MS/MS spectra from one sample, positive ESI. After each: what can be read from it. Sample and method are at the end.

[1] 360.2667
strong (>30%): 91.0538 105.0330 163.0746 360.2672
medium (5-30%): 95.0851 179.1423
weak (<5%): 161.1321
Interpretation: By mass alone: 95.0851 C7H11+, 91.0538 C7H7+. Possible markers: 91.0538 (benzyl or tropylium). It comes off at 10.4 min.

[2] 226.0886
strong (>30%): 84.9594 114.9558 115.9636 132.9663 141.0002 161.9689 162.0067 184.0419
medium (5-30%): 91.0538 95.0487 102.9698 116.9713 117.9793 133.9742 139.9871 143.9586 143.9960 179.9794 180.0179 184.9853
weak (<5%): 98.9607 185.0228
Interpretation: Ion formula probably C11H16NO2S+. This spectrum alone may not be enough to confirm it. Much of the strong signal is not assigned to this ion. It comes off at 9.7 min.

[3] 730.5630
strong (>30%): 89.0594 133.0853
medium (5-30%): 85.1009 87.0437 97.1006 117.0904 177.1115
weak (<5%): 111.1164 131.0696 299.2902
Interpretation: [M+NH4]+ of C37H76O12; a weak lead is CCCCCCCCCCCCCCCOCCOCCOCCOCCOCCOCCOCCOCCOCCOCCOCCO or something close to it. Likely class: Organooxygen compounds. Estimated probability 0.52. It comes off at 11.5 min.
Assigned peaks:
- 177.1115: C8H17O4+
- 133.0853: C6H13O3+
- 131.0696: C6H11O3+
- 117.0904: C6H13O2+
- 97.1006: C7H13+
- 89.0594: C4H9O2+
- 87.0437: C4H7O2+
- 85.1009: C6H13+
Possible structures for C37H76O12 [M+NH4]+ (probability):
- CCCCCCCCCCCCCCCOCCOCCOCCOCCOCCOCCOCCOCCOCCOCCOCCO: 41%
- none of these: 59%

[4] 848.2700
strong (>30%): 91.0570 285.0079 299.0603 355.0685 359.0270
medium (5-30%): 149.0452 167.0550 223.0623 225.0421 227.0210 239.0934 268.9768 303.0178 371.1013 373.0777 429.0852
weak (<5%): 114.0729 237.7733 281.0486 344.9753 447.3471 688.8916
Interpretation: Likely siloxane background ion. Estimated probability 0.95. It comes off at 12.0 min.

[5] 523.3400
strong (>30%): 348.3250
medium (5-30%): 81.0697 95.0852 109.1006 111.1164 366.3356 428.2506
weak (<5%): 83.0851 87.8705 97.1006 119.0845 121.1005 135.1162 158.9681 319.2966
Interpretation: By mass alone: 111.1164 C8H15+, 109.1006 C8H13+, 95.0852 C7H11+, 81.0697 C6H9+. It comes off at 11.3 min.

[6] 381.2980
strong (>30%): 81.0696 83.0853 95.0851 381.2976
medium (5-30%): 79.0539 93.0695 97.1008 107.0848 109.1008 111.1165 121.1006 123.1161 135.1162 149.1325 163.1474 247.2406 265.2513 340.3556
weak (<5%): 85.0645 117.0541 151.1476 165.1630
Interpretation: Ion formula probably C23H41O4+. It comes off at 11.3 min.
Assigned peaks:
- 381.2976: C23H41O4+ (precursor)
- 265.2513: C18H33O+
- 247.2406: C18H31+
- 165.1630: C12H21+
- 163.1474: C12H19+
- 151.1476: C11H19+
- 149.1325: C11H17+
- 135.1162: C10H15+
- 123.1161: C9H15+
- 121.1006: C9H13+
- 117.0541: C5H9O3+
- 111.1165: C8H15+
- 109.1008: C8H13+
- 107.0848: C8H11+
- 97.1008: C7H13+
- 95.0851: C7H11+
- 93.0695: C7H9+
- 85.0645: C5H9O+
- 83.0853: C6H11+
- 81.0696: C6H9+
- 79.0539: C6H7+

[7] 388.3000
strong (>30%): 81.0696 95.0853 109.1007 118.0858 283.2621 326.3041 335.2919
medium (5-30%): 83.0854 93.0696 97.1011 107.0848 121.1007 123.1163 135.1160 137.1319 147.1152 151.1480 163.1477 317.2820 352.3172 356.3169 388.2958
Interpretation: By mass alone: 163.1477 C12H19+, 151.1480 C11H19+, 137.1319 C10H17+, 135.1160 C10H15+, 123.1163 C9H15+, 121.1007 C9H13+, 118.0858 C5H12NO2+, 109.1007 C8H13+, 107.0848 C8H11+, 97.1011 C7H13+, 95.0853 C7H11+, 93.0696 C7H9+, 83.0854 C6H11+, 81.0696 C6H9+. It comes off at 11.2 min.

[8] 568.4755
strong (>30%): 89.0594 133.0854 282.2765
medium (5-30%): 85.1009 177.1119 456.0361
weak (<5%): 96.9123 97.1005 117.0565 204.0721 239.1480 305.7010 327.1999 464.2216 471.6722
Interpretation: [M+NH4]+ of C30H62O8; a weak lead is CCCCCCCCCCCCCCCCOCCOCCOCCOCCOCCOCCOCCO or something close to it. Likely class: Organooxygen compounds. Estimated probability 0.66. It comes off at 11.8 min.
Assigned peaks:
- 327.1999: C14H31O8+
- 239.1480: C10H23O6+
- 97.1005: C7H13+
- 85.1009: C6H13+
Possible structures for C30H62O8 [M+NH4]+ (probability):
- CCCCCCCCCCCCCCCCOCCOCCOCCOCCOCCOCCOCCO: 66%
- none of these: 34%

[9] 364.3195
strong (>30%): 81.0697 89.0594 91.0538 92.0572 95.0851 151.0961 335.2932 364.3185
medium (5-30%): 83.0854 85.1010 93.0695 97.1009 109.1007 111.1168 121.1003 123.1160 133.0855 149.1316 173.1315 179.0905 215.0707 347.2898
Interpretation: Ion formula probably C23H42NO2+. Estimated probability 0.82. It comes off at 11.1 min.
Assigned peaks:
- 364.3185: C23H42NO2+ (precursor)
- 335.2932: C22H39O2+ (loss of CH3N)
- 173.1315: C13H17+
- 149.1316: C11H17+
- 123.1160: C9H15+
- 121.1003: C9H13+
- 111.1168: C8H15+
- 109.1007: C8H13+
- 97.1009: C7H13+
- 95.0851: C7H11+
- 93.0695: C7H9+
- 91.0538: C7H7+
- 85.1010: C6H13+
- 83.0854: C6H11+
- 81.0697: C6H9+

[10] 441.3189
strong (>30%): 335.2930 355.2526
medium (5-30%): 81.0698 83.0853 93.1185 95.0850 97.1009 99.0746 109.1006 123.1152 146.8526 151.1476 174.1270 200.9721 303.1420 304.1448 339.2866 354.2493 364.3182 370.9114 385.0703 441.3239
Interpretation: Ion C25H45O6+, likely [M+H]+ of C25H44O6; structure open. Likely class: Glycerolipids. A better scan would help confirm this. Estimated probability 0.90. It comes off at 11.1 min.
Assigned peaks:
- 441.3239: C25H45O6+ (precursor)
- 339.2866: C21H39O3+
- 335.2930: C22H39O2+
- 151.1476: C11H19+
- 109.1006: C8H13+
- 97.1009: C7H13+
- 95.0850: C7H11+
- 83.0853: C6H11+
- 81.0698: C6H9+

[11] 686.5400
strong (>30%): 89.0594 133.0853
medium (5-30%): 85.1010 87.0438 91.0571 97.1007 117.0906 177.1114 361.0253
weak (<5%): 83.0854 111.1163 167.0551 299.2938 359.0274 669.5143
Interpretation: [M+NH4]+ of C35H72O11; a weak lead is CCCCCCCCCCCCCCCOCCOCCOCCOCCOCCOCCOCCOCCOCCOCCO or something close to it. Likely class: Organooxygen compounds. Estimated probability 0.62. It comes off at 11.5 min.
Assigned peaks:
- 177.1114: C8H17O4+
- 133.0853: C6H13O3+
- 117.0906: C6H13O2+
- 97.1007: C7H13+
- 89.0594: C4H9O2+
- 87.0438: C4H7O2+
- 85.1010: C6H13+
Possible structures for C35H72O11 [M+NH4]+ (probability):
- CCCCCCCCCCCCCCCOCCOCCOCCOCCOCCOCCOCCOCCOCCOCCO: 62%
- none of these: 38%

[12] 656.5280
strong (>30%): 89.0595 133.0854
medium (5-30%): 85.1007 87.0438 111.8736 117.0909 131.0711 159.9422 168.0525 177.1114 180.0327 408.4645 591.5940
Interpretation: [M+NH4]+ of C34H70O10; a weak lead is CCCCCCCCCCCCCCCCOCCOCCOCCOCCOCCOCCOCCOCCOCCO or something close to it. Likely class: Organooxygen compounds. Estimated probability 0.63. It comes off at 11.8 min.
Assigned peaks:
- 117.0909: C6H13O2+
- 87.0438: C4H7O2+
- 85.1007: C6H13+
Possible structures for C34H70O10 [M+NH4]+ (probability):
- CCCCCCCCCCCCCCCCOCCOCCOCCOCCOCCOCCOCCOCCOCCO: 63%
- none of these: 37%

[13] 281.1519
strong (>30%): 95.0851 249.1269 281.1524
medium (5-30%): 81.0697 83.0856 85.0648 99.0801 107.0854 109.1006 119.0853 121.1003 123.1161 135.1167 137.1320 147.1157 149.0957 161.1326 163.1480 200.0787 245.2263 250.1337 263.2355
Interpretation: The ion is C19H21O2+. A better scan would help confirm this. Estimated probability 0.96. It comes off at 10.7 min.
Assigned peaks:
- 281.1524: C19H21O2+ (precursor)
- 250.1337: C18H18O+•
- 249.1269: C18H17O+ (loss of CH4O)
- 161.1326: C12H17+
- 149.0957: C10H13O+
- 147.1157: C11H15+
- 135.1167: C10H15+
- 123.1161: C9H15+
- 121.1003: C9H13+
- 119.0853: C9H11+
- 109.1006: C8H13+
- 107.0854: C8H11+
- 99.0801: C6H11O+
- 95.0851: C7H11+
- 85.0648: C5H9O+
- 83.0856: C6H11+
- 81.0697: C6H9+

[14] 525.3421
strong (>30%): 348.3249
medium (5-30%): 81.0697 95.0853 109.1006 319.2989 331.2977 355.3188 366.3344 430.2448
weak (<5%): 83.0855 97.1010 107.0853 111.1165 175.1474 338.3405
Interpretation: By mass alone: 109.1006 C8H13+, 95.0853 C7H11+, 81.0697 C6H9+. It comes off at 11.3 min.

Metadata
Source given for the study: environmental samples
Instrument: Q Exactive
Study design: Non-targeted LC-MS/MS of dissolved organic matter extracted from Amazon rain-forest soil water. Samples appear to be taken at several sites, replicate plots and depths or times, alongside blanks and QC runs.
Material: soil dissolved organic matter
Extract: solid phase extraction (PPL), methanol
Method: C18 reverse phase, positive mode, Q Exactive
Setting: Amazon rain-forest soil
Project: Soil DOM
